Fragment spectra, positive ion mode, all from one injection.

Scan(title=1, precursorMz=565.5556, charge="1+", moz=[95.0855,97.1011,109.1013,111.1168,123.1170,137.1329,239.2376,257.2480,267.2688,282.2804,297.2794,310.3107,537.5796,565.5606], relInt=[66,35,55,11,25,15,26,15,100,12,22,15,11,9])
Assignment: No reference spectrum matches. Formula candidates: C37H73O3+ 0.78. If right, neutral C37H72O3, [M+H]+. Under C37H73O3+: fragments: 297.2794 C19H37O2+, 267.2688 C18H35O+, 257.2480 C16H33O2+, 239.2376 C16H31O+, 137.1329 C10H17+, 123.1170 C9H15+, 111.1168 C8H15+, 109.1013 C8H13+, 97.1011 C7H13+, 95.0855 C7H11+. It comes off at 65.3 min.

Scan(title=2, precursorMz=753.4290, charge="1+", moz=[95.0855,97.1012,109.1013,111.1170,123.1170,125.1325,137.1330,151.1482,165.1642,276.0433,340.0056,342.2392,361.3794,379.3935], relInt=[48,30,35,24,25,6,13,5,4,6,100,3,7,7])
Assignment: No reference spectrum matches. No confident formula. Small ions: 151.1482 C11H19+, 137.1330 C10H17+, 125.1325 C9H17+, 123.1170 C9H15+, 111.1170 C8H15+, 109.1013 C8H13+, 97.1012 C7H13+, 95.0855 C7H11+. It comes off at 64.2 min.

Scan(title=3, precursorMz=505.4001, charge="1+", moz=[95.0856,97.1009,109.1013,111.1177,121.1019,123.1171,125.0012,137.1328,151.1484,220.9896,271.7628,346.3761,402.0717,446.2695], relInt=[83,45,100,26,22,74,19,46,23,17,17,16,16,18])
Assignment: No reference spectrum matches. Formula candidates: C30H53N2O4+ 0.36. Small ions: 151.1484 C11H19+, 137.1328 C10H17+, 123.1171 C9H15+, 121.1019 C9H13+, 109.1013 C8H13+, 97.1009 C7H13+, 95.0856 C7H11+. It comes off at 64.6 min.

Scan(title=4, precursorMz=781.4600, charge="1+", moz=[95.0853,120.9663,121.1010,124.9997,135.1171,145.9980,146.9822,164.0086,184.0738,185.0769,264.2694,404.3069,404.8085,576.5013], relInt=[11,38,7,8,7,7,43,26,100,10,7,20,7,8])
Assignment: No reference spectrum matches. No confident formula. Small ions: 135.1171 C10H15+, 121.1010 C9H13+, 95.0853 C7H11+. It comes off at 64.2 min.

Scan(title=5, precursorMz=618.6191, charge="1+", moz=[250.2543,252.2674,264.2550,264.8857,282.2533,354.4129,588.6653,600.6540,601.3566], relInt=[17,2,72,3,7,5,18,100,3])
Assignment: The ion is C41H80NO2+. This scan alone may not settle the call. Some main peaks are unassigned, so the spectrum may be mixed. It comes off at 64.8 min.

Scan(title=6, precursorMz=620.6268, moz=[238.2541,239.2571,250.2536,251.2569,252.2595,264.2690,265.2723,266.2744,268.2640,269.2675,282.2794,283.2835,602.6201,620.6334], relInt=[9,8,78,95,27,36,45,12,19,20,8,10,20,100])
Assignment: Tentative composition C41H80NO2+. The selected precursor is its M+2 isotope peak. It comes off at 65.0 min.

Scan(title=7, precursorMz=636.6298, charge="1+", moz=[109.1021,176.8686,243.9717,250.2526,264.2690,281.2481,314.1753,337.3111,344.2616,346.0399,454.2978,456.3049,568.6577,636.6255], relInt=[4,4,3,9,24,100,3,46,3,4,5,4,3,38], ion=["","","","C17H32N+","C18H34N+","C18H33O2+","","C22H41O2+","","","","","","precursor"])
Assignment: Probably Cer 41:1;O2, C41H81NO3, as [M+H]+. It comes off at 64.9 min.

Scan(title=8, precursorMz=586.5935, charge="1+", moz=[236.2379,250.2538,264.2690,586.5942], relInt=[11,3,100,20], ion=["C16H30N+","","C18H34N+","precursor"])
Assignment: Tentative composition C40H76NO+. It comes off at 64.0 min.

Scan(title=9, precursorMz=642.6043, charge="1+", moz=[180.1475,264.2306,264.2690,275.2877,282.0437,284.1521,290.3024,292.3009,389.3681,442.4576,496.5450,497.5517,547.9105,595.8718], relInt=[3,3,100,2,3,3,3,27,3,4,4,11,2,3], ion=["","","C18H34N+","","","","","C20H38N+","","","","","",""])
Assignment: Tentative composition C39H80NO5+. This scan alone may not settle the call. It comes off at 65.2 min.

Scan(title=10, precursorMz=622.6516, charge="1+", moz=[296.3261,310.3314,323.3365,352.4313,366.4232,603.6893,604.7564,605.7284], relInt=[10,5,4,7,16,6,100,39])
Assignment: Reads as inorganic or metal-containing ion. This scan alone may not settle the call. It comes off at 65.0 min.

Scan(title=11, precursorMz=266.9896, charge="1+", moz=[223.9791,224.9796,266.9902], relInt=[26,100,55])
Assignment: Reads as inorganic or metal-containing ion. It comes off at 64.7 min.

Scan(title=12, precursorMz=607.5670, charge="1+", moz=[95.0856,96.0890,97.1012,109.1014,111.1171,123.1172,125.1328,137.1330,151.1486,165.1644,249.2586,267.2691,268.2724,607.5677], relInt=[48,2,24,36,14,23,3,11,4,3,6,19,2,100], ion=["C7H11+","","C7H13+","C8H13+","C8H15+","C9H15+","C9H17+","C10H17+","C11H19+","C12H21+","C18H33+","C18H35O+","","precursor"])
Assignment: The ion is C39H75O4+. Likely class: Glycerolipids. It comes off at 65.2 min.

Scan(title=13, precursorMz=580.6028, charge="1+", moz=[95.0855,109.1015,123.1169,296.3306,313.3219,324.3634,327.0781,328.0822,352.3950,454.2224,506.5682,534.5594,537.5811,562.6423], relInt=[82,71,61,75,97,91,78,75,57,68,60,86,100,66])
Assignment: Tentative composition C38H78NO2+. This scan alone may not settle the call. It comes off at 64.8 min.

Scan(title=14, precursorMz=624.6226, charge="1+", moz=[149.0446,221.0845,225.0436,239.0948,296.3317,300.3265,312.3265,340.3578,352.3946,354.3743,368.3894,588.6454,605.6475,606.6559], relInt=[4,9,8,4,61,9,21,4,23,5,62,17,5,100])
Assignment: Tentative composition C40H80NO3+. The selected precursor is its M+2 isotope peak. It comes off at 64.0 min.

Scan(title=15, precursorMz=662.6464, charge="1+", moz=[95.0855,97.1010,109.1015,111.1169,117.1498,123.1175,135.1174,137.8867,184.0742,252.2675,264.2690,434.0279,602.6008,644.6744], relInt=[28,30,37,29,11,24,16,11,23,15,100,12,13,32], ion=["C7H11+","C7H13+","C8H13+","C8H15+","","C9H15+","C10H15+","","","","C18H34N+","","",""])
Assignment: Probably Cer 43:2;O2, C43H83NO3, as [M+H]+. It comes off at 64.7 min.

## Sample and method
Organism or sample type: Homo sapiens
MS platform: LTQ Orbitrap Velos
Study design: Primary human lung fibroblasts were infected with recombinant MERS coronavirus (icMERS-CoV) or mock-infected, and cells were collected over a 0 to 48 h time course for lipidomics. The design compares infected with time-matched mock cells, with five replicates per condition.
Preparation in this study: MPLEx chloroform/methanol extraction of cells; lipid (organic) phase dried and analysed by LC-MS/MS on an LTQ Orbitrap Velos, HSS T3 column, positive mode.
Time: 36 h
Treatment: mock infection (no virus)
Method: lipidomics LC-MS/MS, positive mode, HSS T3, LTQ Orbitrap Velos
Material: primary lung fibroblasts
Title: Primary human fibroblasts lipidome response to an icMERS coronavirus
